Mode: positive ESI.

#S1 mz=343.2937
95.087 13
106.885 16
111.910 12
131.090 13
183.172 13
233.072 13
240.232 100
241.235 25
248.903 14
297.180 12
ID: Best ion formula, uncertain: C19H39N2O3+. Much of the strong signal is not assigned to this ion. It comes off at 5.5 min.

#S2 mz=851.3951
185.092 4
285.989 4
437.192 100
438.193 29
439.209 6
666.844 4
679.217 4 C37H36NaO11+
703.083 5
728.869 4
807.994 15
ID: Best ion formula, uncertain: C48H60NaO12+. This scan alone may not settle the call. Confidence 0.71. It comes off at 6.1 min.

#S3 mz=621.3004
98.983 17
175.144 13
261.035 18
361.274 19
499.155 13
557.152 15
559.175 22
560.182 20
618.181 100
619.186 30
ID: Best ion formula, uncertain: C34H46NaO9+. This scan alone may not settle the call. Much of the strong signal is not assigned to this ion. It comes off at 6.5 min.

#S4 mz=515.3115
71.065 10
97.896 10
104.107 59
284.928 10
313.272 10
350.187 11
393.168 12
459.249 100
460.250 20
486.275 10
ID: Precursor loses C4H8 to 459.249. Small ions: 104.107 C5H14NO+. Commonly read as 104.107 (choline), though other structures fit. It comes off at 6.8 min.

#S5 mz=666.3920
86.097 14 C5H12N+
104.103 10
169.053 11 C11H7NO+•
184.073 100
185.074 11
235.033 12 C7H9NO8+•
336.220 12
349.245 11
425.677 12
589.153 11
ID: Likely the lipid PC 24:2;O3 (C32H60NO11P, [M+H]+). This scan alone may not settle the call. Confidence 0.77. It comes off at 7.0 min.

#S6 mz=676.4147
129.054 13 C6H9O3+
184.074 100
213.964 13
235.121 11 C13H17NO3+•
239.141 10 C10H24O4P+
351.155 11 C15H28O7P+
351.248 12
439.211 10 C19H36O9P+
524.240 11
616.174 14
ID: A weak lead: PS 28:2, C34H62NO10P, [M+H]+. This scan alone may not settle the call. Confidence 0.66. It comes off at 7.1 min.

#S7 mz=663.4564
161.103 5
176.962 5
184.072 17
325.217 16 C22H29O2+
326.216 7
343.224 100 C20H32NaO3+
344.228 19
345.230 7
408.301 6
502.349 5
ID: Best ion formula, uncertain: C40H64NaO6+. Confidence 0.84. It comes off at 7.2 min.

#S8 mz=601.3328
95.083 13
98.986 12
109.106 9
155.010 13 C3H8O5P+
185.081 10 C9H13O4+
265.248 8
335.069 18
341.303 100 C21H41O3+
342.304 11
599.360 9
ID: A weak lead: LPI 18:0, C27H53O12P, [M+H]+. This scan alone may not settle the call. Confidence 0.62. It comes off at 7.3 min.

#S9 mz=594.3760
45.033 14 C2H5O+
104.105 13
125.008 13 C2H5O6+
140.072 15
184.073 100
185.070 20
339.329 11
402.083 11
443.274 12
594.383 13 C29H57NO9P+ precursor
ID: A weak lead: PC 21:1;O, C29H56NO9P, [M+H]+. Confidence 0.58. It comes off at 7.3 min.

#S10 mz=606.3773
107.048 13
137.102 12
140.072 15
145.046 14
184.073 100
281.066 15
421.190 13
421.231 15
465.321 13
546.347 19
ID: Best ion formula, uncertain: C30H57NO9P+. This scan alone may not settle the call. It comes off at 7.3 min.

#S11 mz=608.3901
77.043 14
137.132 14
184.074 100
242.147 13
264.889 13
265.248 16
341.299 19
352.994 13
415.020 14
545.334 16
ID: Best ion formula, uncertain: C30H59NO9P+. It comes off at 7.3 min.

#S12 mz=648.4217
124.999 14 C2H6O4P+
135.075 9
149.062 8
173.017 7
184.073 100
237.112 14 C13H17O4+
260.867 8
305.986 9
463.311 7
487.289 10
ID: Best ion formula, uncertain: C33H63NO9P+. Likely class: Glycerophospholipids. Confidence 0.75. It comes off at 7.5 min.

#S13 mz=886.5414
104.104 14
184.072 100
464.262 12
546.344 28 C31H48NO7+
547.346 12
786.476 13
868.551 14
870.546 12
884.048 12
886.540 13 C46H81NO13P+ precursor
ID: Best ion formula, uncertain: C46H81NO13P+. Likely class: Glycerophospholipids. Confidence 0.82. It comes off at 7.5 min.
Candidates for C46H80NO13P [M+H]+, with the chance of each: 14% CCCCCC(O)C=CC1OC(O)CC(O)C1CC=CCCCC(=O)OC(COC(=O)CCCCCCCCc1oc(CCC)c(C)c1C)COP(=O)([O-])OCC[N+](C)(C)C; 12% CCCCCC(O)C=CC1OC(O)CC(O)C1CC=CCCCC(=O)OCC(COP(=O)([O-])OCC[N+](C)(C)C)OC(=O)CCCCCCCCc1oc(CCC)c(C)c1C; 6% CCCCCC(O)C=CC1C(O)CC(O)C1CC(=O)CCCCC(=O)OC(COC(=O)CCCCCCCCc1oc(CCC)c(C)c1C)COP(=O)([O-])OCC[N+](C)(C)C; 5% CCCCCC(O)C=CC1C(O)CC(O)C1CC(=O)CCCCC(=O)OCC(COP(=O)([O-])OCC[N+](C)(C)C)OC(=O)CCCCCCCCc1oc(CCC)c(C)c1C; 63% not listed

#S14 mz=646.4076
120.966 5
121.065 5 C8H9O+
138.098 6
150.025 5
184.073 100
185.073 10
186.078 5
341.317 5
364.262 5 C18H39NO4P+
646.412 13 C33H61NO9P+ precursor
ID: A weak lead: PS 27:1, C33H62NO10P, [M+H-H2O]+. This scan alone may not settle the call. Confidence 0.69. It comes off at 7.5 min.

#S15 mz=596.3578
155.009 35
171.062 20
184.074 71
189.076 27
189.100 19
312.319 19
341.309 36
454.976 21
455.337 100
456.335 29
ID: Best ion formula, uncertain: C28H55NO10P+. This scan alone may not settle the call. It comes off at 7.6 min.

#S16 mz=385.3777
97.105 7
177.918 7
185.918 8
324.281 7
324.326 100 C21H42NO+
325.333 13
326.330 8
327.381 6
339.233 7
347.214 7
ID: Best ion formula, uncertain: C23H49N2O2+. Confidence 0.60. It comes off at 7.7 min.

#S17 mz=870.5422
86.098 15
184.074 100
185.076 18
409.297 11
462.311 13
497.336 13 C27H47NO7+•
571.316 12
850.487 14
868.524 14
870.534 18
ID: Best ion formula, uncertain: C46H81NO12P+. This scan alone may not settle the call. Confidence 0.67. It comes off at 7.7 min.

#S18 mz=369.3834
86.097 8 C5H12N+
109.105 9
111.069 8
124.087 8
163.990 9
311.305 10 C19H39N2O+
324.326 100 C21H42NO+
325.331 19
331.180 8
369.383 14 C23H49N2O+ precursor
ID: Likely formula C23H48N2O ([M+H]+, ion C23H49N2O+). Confidence 0.88. It comes off at 7.9 min.
Candidates for C23H48N2O [M+H]+, with the chance of each: 38% Stearamidopropyl dimethylamine, CCCCCCCCCCCCCCCCCC(=O)NCCCN(C)C; 16% N-[3-(dimethylamino)propyl]-16-methylheptadecanamide, CC(C)CCCCCCCCCCCCCCC(=O)NCCCN(C)C; 6% N-[1-(dimethylamino)propan-2-yl]octadecanamide, CCCCCCCCCCCCCCCCCC(=O)NC(C)CN(C)C; 40% not listed

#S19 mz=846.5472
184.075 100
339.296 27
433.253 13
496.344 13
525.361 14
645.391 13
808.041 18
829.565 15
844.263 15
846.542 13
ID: Best ion formula, uncertain: C44H81NO12P+. This scan alone may not settle the call. It comes off at 7.9 min.

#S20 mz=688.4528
137.053 14
183.839 16
184.073 100
184.112 23 C13H14N+
185.084 15 C12H11NO+•
385.164 16
421.161 16 C18H30O9P+
463.196 15 C20H34NO9P+•
545.372 14
566.078 14
ID: Likely the lipid PS 30:1 (C36H68NO10P, [M+H-H2O]+). Confidence 0.75. It comes off at 7.9 min.

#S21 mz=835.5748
133.066 17
184.074 100
185.080 19
186.086 15
274.878 16
277.143 17 C16H21O4+
284.066 16
694.466 16 C35H69NO10P+
816.555 16
835.575 65 C43H84N2O11P+ precursor
ID: Best ion formula, uncertain: C43H84N2O11P+. This scan alone may not settle the call. Confidence 0.71. It comes off at 8.0 min.

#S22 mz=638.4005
95.089 12
155.010 11 C3H8O5P+
181.084 11
184.072 100
185.078 13
219.212 9 C16H27+
327.928 9
495.379 8 C26H56O6P+
635.440 9
638.401 12 C31H61NO10P+ precursor
ID: Best ion formula, uncertain: C31H61NO10P+. Confidence 0.58. It comes off at 8.1 min.

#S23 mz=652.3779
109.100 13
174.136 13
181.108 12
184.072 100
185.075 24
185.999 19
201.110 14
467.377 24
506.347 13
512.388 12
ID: Best ion formula, uncertain: C31H59NO11P+. This scan alone may not settle the call. It comes off at 8.1 min.

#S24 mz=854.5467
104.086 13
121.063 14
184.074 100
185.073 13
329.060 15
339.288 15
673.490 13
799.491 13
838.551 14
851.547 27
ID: No annotation. It comes off at 8.1 min.

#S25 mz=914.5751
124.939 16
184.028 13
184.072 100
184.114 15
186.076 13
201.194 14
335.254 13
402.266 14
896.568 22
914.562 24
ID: Best ion formula, uncertain: C48H85NO13P+. It comes off at 8.1 min.

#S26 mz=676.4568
80.078 11
95.019 11
125.000 18 C2H6O4P+
135.082 12
163.075 11 C10H11O2+
184.073 100
185.073 19
186.075 15
203.100 12
253.136 11
ID: Likely formula C35H66NO9P ([M+H]+, ion C35H67NO9P+). This scan alone may not settle the call. Confidence 0.73. It comes off at 8.2 min.

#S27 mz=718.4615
103.123 14
177.105 12
184.073 100
288.145 11 C13H22NO6+
367.203 13 C20H32O4P+
428.718 13
440.220 14
480.733 14
509.211 12
617.055 12
ID: A weak lead: PS 31:2, C37H68NO10P, [M+H]+. This scan alone may not settle the call. Confidence 0.59. It comes off at 8.2 min.

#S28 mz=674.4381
114.066 19
125.001 14
134.024 14 C7H4NO2+
184.074 100
185.076 23
264.268 15 C18H34N+
304.278 14
413.216 16
617.183 13
674.433 15 C35H65NO9P+ precursor
ID: Likely the lipid PS 29:1 (C35H66NO10P, [M+H-H2O]+). Confidence 0.75. It comes off at 8.3 min.

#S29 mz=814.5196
98.983 12
158.130 12
165.910 13
184.073 100
200.119 12
208.007 13
282.150 12 C18H20NO2+
425.357 13
487.376 12 C31H51O4+
794.511 13
ID: Best ion formula, uncertain: C43H77NO11P+. This scan alone may not settle the call. Confidence 0.71. It comes off at 8.3 min.

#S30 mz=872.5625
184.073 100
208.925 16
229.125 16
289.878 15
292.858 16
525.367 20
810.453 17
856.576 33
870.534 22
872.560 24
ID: Ion formula C46H83NO12P+; adduct and structure open. This scan alone may not settle the call. It comes off at 8.4 min.

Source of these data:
Sample origin: Mus musculus
MS platform: maXis
Health: healthy
Extract: ethanol-water (9:1)
Genotype: germ free
Method: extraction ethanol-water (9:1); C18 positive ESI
Sex: female
Dataset: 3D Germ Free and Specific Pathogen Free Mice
